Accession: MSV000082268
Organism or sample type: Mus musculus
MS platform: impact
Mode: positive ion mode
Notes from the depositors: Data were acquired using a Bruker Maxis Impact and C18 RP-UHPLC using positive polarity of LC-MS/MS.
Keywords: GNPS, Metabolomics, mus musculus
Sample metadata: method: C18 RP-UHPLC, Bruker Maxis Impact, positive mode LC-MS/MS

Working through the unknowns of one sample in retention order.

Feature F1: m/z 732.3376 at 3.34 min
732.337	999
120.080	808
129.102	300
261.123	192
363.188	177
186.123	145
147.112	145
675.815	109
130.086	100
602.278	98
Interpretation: Small ions: 147.112 C6H15N2O2+.

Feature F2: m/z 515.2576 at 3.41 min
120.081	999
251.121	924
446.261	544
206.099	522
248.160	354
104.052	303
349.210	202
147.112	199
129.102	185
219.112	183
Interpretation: Small ions: 147.112 C6H15N2O2+.

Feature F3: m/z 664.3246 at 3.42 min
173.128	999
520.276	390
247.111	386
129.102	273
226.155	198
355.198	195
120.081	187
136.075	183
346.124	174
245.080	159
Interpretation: Small ions: 136.075 C8H10NO+. Commonly read as 136.075 (tyrosine immonium), though other structures fit.

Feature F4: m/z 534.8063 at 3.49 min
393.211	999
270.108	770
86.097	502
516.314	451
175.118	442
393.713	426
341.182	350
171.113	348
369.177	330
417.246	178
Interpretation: Small ions: 171.113 C8H15N2O2+.

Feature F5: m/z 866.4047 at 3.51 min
866.405	999	precursor
333.192	180	C17H25N4O3+
491.262	123
433.172	90
376.150	80
159.091	80	C10H11N2+
534.220	66
120.081	65
516.209	54
263.102	54	C13H15N2O4+
Interpretation: Best ion formula, uncertain: C41H56N9O12+. Estimated probability 0.64.

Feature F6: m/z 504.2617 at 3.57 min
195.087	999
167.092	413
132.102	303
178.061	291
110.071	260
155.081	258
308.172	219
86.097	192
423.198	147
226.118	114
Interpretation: Small ions: 167.092 C7H11N4O+, 155.081 C7H11N2O2+, 132.102 C6H14NO2+, 110.071 C5H8N3+. Commonly read as 110.071 (histidine immonium), though other structures fit.

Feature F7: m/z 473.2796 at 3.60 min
120.081	999
143.118	548	C7H15N2O+
185.092	289	C8H13N2O3+
171.113	194	C8H15N2O2+
157.097	193	C7H13N2O2+
314.693	193
175.118	190	C6H15N4O2+
201.123	151	C9H17N2O3+
331.209	145
173.129	134
Interpretation: Likely formula C22H40N4O5S ([M+H]+, ion C22H41N4O5S+). A better scan would help confirm this. Estimated probability 0.78.

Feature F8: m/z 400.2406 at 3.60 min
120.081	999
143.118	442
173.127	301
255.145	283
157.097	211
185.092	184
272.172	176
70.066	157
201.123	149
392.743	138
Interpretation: Small ions: 157.097 C7H13N2O2+, 143.118 C7H15N2O+.

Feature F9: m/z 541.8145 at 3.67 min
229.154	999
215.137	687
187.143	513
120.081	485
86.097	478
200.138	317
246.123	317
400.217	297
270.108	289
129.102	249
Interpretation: No confident match or formula.

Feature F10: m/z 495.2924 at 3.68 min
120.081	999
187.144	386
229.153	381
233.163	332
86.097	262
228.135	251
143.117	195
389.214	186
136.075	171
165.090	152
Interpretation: Small ions: 86.097 C5H12N+. Commonly read as 86.097 (leucine or isoleucine immonium), though other structures fit.

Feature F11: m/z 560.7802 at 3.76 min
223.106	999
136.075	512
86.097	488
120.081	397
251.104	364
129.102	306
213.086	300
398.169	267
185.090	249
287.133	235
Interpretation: Unassigned.

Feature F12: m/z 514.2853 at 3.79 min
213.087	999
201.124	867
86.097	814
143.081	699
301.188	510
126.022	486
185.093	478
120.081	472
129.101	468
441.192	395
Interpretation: Best ion formula, uncertain: C26H44NO7S+. A better scan would help confirm this.

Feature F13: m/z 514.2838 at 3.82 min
195.087	999
146.117	626	C7H16NO2+
129.101	537
335.236	471	C24H31O+
120.081	431
86.097	401	C5H12N+
110.071	359
460.249	335
208.064	328	C7H14NO4S+
201.122	325
Interpretation: Likely formula C26H43NO7S ([M+H]+, ion C26H44NO7S+). Likely class: Steroids and steroid derivatives. A better scan would help confirm this. Estimated probability 0.76.
Chance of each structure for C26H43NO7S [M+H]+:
- CC(CCC(=O)NCCS(=O)(=O)O)C1CCC2C3C(OO)C=C4CC(O)CCC4(C)C3CCC12C (in silico) (0.06)
- CC(CCC(=O)NCCS(=O)(=O)O)C1CCC2C3C(O)C(=O)C4CC(O)CCC4(C)C3CCC12C (in silico) (0.05)
- 7-oxo-taurodeoxycholate, CC(CCC(=O)NCCS(=O)(=O)O)C1CCC2C3C(=O)CC4CC(O)CCC4(C)C3CC(O)C12C (0.03)
- something else (0.86)

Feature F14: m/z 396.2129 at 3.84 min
120.081	999
86.097	438
143.117	388	C7H15N2O+
171.112	336	C8H15N2O2+
167.080	302
185.093	278
294.168	268
249.146	233	C13H19N3O2+•
157.097	230	C7H13N2O2+
136.075	226	C8H10NO+
Interpretation: Best ion formula, uncertain: C19H30N3O6+. Estimated probability 0.65.

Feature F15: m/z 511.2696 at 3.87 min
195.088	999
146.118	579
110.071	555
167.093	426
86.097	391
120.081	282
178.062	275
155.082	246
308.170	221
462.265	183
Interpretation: Small ions: 146.118 C7H16NO2+, 110.071 C5H8N3+, 86.097 C5H12N+. Commonly read as 110.071 (histidine immonium), 86.097 (leucine or isoleucine immonium), though other structures fit.

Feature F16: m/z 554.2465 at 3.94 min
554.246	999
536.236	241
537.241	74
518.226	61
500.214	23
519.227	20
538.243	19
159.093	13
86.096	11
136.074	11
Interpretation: Losses from the precursor: H2O to 536.236, 2 H2O to 518.226.

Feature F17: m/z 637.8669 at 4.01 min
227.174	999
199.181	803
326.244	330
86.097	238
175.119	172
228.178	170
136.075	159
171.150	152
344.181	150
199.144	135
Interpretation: Small ions: 171.150 C9H19N2O+, 136.075 C8H10NO+. Commonly read as 136.075 (tyrosine immonium), though other structures fit.

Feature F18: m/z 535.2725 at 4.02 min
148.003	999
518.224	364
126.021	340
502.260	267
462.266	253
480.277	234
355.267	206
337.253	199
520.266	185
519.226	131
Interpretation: Unassigned.

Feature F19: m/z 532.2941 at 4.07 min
335.236	999	C24H31O+
478.261	912	C26H40NO5S+ loss of 3 H2O
411.250	884
148.003	761
460.250	672	C26H38NO4S+ loss of H8O4
126.021	443	C2H8NO3S+
496.272	364	C26H42NO6S+ loss of 2 H2O
353.248	362	C24H33O2+
518.254	350
479.266	256
Interpretation: Best ion formula, uncertain: C26H46NO8S+. Estimated probability 0.57.

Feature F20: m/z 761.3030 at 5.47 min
299.139	999	C17H19N2O3+
475.172	292	C23H27N2O9+
300.141	180
476.172	80
Interpretation: [M+H]+ of C39H44N4O12; a weak lead is Bilirubin glucuronide, C=CC1=C(C)C(=Cc2[nH]c(Cc3[nH]c(C=C4NC(=O)C(C)=C4C=C)c(C)c3CCC(=O)O)c(CCC(=O)OC3OC(C(=O)O)C(O)C(O)C3O)c2C)NC1=O or something close to it. Likely class: Tetrapyrroles and derivatives. Estimated probability 0.53.
Chance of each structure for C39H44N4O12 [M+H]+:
- Bilirubin glucuronide, C=CC1=C(C)C(=Cc2[nH]c(Cc3[nH]c(C=C4NC(=O)C(C)=C4C=C)c(C)c3CCC(=O)O)c(CCC(=O)OC3OC(C(=O)O)C(O)C(O)C3O)c2C)NC1=O (0.23)
- mono(glucosyluronic acid)bilirubin, C=CC1=C(C)C(=Cc2[nH]c(Cc3[nH]c(C=C4NC(=O)C(C)=C4C=C)c(C)c3CCC(=O)OC3OC(C(=O)O)C(O)C(O)C3O)c(CCC(=O)O)c2C)NC1=O (0.21)
- C=CC1=C(C)C(=Cc2[nH]c(Cc3[nH]c(C=C4NC(=O)C(C)=C4C=C)c(C)c3CCC(=O)O)c(CCC(=O)OC3C(O)C(O)OC(C(=O)O)C3O)c2C)NC1=O (0.03)
- C=CC1=C(C)C(=Cc2[nH]c(Cc3[nH]c(C=C4NC(=O)C(C)=C4C=C)c(C)c3CCC(=O)O)c(CCC(=O)OC3C(O)OC(C(=O)O)C(O)C3O)c2C)NC1=O (0.03)
- something else (0.50)

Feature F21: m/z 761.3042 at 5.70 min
475.170	999	C23H27N2O9+
476.175	233
299.139	131	C17H19N2O3+
457.161	114	C23H25N2O8+
241.132	81	C15H17N2O+
477.177	77
Interpretation: [M+H]+ of C39H44N4O12; a weak lead is C=CC1=C(C)C(=Cc2[nH]c(Cc3[nH]c(C=C4NC(=O)C(C)=C4C=C)c(C)c3CCC(=O)O)c(CCC(=O)OC3C(O)OC(C(=O)O)C(O)C3O)c2C)NC1=O or something close to it. Likely class: Tetrapyrroles and derivatives. Estimated probability 0.52.
Chance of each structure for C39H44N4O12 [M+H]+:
- Bilirubin glucuronide, C=CC1=C(C)C(=Cc2[nH]c(Cc3[nH]c(C=C4NC(=O)C(C)=C4C=C)c(C)c3CCC(=O)O)c(CCC(=O)OC3OC(C(=O)O)C(O)C(O)C3O)c2C)NC1=O (0.22)
- mono(glucosyluronic acid)bilirubin, C=CC1=C(C)C(=Cc2[nH]c(Cc3[nH]c(C=C4NC(=O)C(C)=C4C=C)c(C)c3CCC(=O)OC3OC(C(=O)O)C(O)C(O)C3O)c(CCC(=O)O)c2C)NC1=O (0.13)
- C=CC1=C(C)C(=Cc2[nH]c(Cc3[nH]c(C=C4NC(=O)C(C)=C4C=C)c(C)c3CCC(=O)O)c(CCC(=O)OC3C(O)OC(C(=O)O)C(O)C3O)c2C)NC1=O (0.12)
- C=CC1=C(C)C(=Cc2[nH]c(Cc3[nH]c(C=C4NC(=O)C(C)=C4C=C)c(C)c3CCC(=O)OC3C(O)C(O)OC(C(=O)O)C3O)c(CCC(=O)O)c2C)NC1=O (0.04)
- C=CC1=C(C)C(=Cc2[nH]c(Cc3[nH]c(C=C4NC(=O)C(C)=C4C=C)c(C)c3CCC(=O)O)c(CCC(=O)OC3C(O)C(O)OC(C(=O)O)C3O)c2C)NC1=O (0.03)
- something else (0.46)

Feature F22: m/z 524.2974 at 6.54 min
339.289	999	C21H39O3+
184.072	320	C9H12O4+•
340.291	254
352.280	140
173.020	103	C3H10O6P+
155.009	100
265.254	66
98.984	61	H4O4P+
88.041	60
341.295	45
Interpretation: Ion formula C24H47NO9P+; adduct and structure open. Likely class: Glycerophospholipids. A better scan would help confirm this. Estimated probability 0.97.

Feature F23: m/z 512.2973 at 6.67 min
327.289	999	C20H39O3+
328.292	267
98.985	214	H4O4P+
173.020	213	C3H10O6P+
340.286	113
155.012	97
88.042	62
339.287	58
Interpretation: Ion formula C23H47NO9P+; adduct and structure open. Likely class: Glycerophospholipids. A better scan would help confirm this. Estimated probability 0.90.

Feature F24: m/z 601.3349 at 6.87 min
341.305	999	C21H41O3+
342.309	253
155.010	135	C3H8O5P+
Interpretation: Likely the lipid LPI 18:0 (C27H53O12P, [M+H]+). Estimated probability 0.78.

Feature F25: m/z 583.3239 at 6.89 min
155.010	999	C3H8O5P+
341.304	365	C21H41O3+
98.984	179	H4O4P+
342.304	116
267.268	113	C18H35O+
95.085	77	C7H11+
558.013	71
317.064	56
249.258	42	C18H33+
Interpretation: Likely the lipid LPI 18:0 (C27H53O12P, [M+H-H2O]+). Estimated probability 0.77.

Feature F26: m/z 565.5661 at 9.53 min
310.310	999	C20H40NO+
282.279	769	C18H36NO+
299.306	249	C18H39N2O+
311.314	237
309.328	178
327.336	167	C20H43N2O+
283.283	149
281.294	118	C18H37N2+
565.566	95	precursor
328.337	75
Interpretation: [M+H]+ of C36H72N2O2; probably N-[2-(hexadecanoylamino)ethyl]octadecanamide, CCCCCCCCCCCCCCCCCC(=O)NCCNC(=O)CCCCCCCCCCCCCCC or a near isomer. Likely class: Fatty Acyls. Estimated probability 0.73.
Chance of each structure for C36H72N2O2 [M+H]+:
- N-[2-(hexadecanoylamino)ethyl]octadecanamide, CCCCCCCCCCCCCCCCCC(=O)NCCNC(=O)CCCCCCCCCCCCCCC (0.73)
- something else (0.27)

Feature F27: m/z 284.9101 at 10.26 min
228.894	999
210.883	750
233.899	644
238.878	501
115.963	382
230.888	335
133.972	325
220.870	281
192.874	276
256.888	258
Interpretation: Reads as inorganic or metal-containing ion. Estimated probability 0.80.

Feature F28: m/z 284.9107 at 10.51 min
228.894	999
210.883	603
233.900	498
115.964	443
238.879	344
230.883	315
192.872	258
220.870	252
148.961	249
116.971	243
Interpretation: Reads as inorganic or metal-containing ion. Estimated probability 0.80.

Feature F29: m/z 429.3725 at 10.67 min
165.090	999	C10H13O2+
164.083	166	C10H12O2+•
177.090	138	C11H13O2+
191.107	115	C12H15O2+
149.097	86
163.109	77
205.125	72
166.095	70
429.377	63	precursor
115.965	47
Interpretation: Likely formula C29H48O2 ([M+H]+, ion C29H49O2+). Likely class: Prenol lipids. Estimated probability 0.72.
Chance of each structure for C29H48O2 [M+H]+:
- C=C(C)CCCC(C)CCCC(C)CCCC1(C)CCc2c(C)c(O)c(C)c(C)c2O1 (0.30)
- C=C(C)C(CCC(C)CCCC(C)C)CCC1(C)CCc2c(C)c(O)c(C)c(C)c2O1 (0.03)
- something else (0.67)

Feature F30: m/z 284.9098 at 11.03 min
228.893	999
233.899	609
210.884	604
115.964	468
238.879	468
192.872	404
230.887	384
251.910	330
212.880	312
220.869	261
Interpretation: Reads as inorganic or metal-containing ion. Estimated probability 0.80.

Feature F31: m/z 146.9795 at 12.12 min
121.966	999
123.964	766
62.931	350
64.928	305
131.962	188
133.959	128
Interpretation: Reads as inorganic or metal-containing ion. Estimated probability 0.80.

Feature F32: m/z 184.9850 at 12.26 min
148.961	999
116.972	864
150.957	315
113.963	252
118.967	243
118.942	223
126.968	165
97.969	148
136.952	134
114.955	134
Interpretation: Reads as inorganic or metal-containing ion. Estimated probability 0.80.

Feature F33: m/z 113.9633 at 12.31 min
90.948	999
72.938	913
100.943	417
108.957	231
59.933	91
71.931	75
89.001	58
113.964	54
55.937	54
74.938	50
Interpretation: Reads as inorganic or metal-containing ion. Estimated probability 0.80.

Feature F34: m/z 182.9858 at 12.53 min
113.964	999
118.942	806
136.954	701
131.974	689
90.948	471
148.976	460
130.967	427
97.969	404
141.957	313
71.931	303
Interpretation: Reads as inorganic or metal-containing ion. Estimated probability 0.80.
